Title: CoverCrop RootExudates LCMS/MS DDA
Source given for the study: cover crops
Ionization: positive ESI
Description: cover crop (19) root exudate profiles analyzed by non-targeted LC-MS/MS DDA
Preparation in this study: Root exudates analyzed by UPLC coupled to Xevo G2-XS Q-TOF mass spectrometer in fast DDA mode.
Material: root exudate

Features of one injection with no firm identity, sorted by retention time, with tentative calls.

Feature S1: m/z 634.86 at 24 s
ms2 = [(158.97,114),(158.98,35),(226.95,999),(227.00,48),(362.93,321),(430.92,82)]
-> Reads as inorganic or metal-containing ion. (p = 0.80)

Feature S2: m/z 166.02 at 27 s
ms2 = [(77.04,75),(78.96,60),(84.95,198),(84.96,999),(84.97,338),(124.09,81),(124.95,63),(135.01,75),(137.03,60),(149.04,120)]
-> Reads as inorganic or metal-containing ion. (p = 0.65)

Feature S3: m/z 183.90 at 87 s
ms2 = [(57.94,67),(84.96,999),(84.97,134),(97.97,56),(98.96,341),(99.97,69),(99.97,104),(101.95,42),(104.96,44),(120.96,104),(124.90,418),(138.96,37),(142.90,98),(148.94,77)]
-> Reads as inorganic or metal-containing ion. (p = 0.80)

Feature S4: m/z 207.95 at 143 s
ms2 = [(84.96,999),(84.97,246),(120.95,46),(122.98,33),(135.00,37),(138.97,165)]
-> Reads as inorganic or metal-containing ion. (p = 0.80)

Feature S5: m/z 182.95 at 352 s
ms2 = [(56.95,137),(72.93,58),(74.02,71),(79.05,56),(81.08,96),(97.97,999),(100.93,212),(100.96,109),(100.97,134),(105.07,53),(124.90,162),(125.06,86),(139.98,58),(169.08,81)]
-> Reads as inorganic or metal-containing ion. (p = 0.65)

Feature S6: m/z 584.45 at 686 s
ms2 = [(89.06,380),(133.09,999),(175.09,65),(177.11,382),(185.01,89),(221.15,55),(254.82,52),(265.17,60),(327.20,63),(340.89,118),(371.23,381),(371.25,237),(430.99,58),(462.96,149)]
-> Ion formula probably C33H62NO7+. (p = 0.56)

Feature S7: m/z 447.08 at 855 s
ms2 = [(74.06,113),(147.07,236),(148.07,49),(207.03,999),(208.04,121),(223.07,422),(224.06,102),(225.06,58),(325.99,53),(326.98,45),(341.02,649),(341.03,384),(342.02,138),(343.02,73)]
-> Reads as siloxane background ion. (p = 0.95)

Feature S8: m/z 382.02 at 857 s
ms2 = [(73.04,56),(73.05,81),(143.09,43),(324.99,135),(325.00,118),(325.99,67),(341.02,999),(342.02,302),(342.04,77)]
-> Reads as siloxane background ion. (p = 0.95)

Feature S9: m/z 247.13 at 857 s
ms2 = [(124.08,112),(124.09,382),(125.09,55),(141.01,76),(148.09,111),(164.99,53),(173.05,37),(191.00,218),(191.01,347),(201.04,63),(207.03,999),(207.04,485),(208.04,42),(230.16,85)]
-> Reads as siloxane background ion. This scan alone may not settle the call. (p = 0.93)

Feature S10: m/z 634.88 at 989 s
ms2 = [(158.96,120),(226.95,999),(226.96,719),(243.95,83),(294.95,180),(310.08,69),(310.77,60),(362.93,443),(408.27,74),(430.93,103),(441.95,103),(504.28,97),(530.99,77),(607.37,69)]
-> Reads as inorganic or metal-containing ion. (p = 0.65)

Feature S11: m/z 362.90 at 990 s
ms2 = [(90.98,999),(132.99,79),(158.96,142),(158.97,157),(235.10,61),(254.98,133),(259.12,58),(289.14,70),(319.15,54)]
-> Reads as inorganic or metal-containing ion. (p = 0.65)

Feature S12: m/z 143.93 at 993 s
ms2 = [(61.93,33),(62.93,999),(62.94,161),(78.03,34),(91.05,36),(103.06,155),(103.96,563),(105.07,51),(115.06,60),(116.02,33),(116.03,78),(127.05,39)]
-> Reads as inorganic or metal-containing ion. (p = 0.80)

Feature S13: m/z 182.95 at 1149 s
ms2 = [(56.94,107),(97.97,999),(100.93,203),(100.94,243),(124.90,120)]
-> Reads as inorganic or metal-containing ion. (p = 0.80)
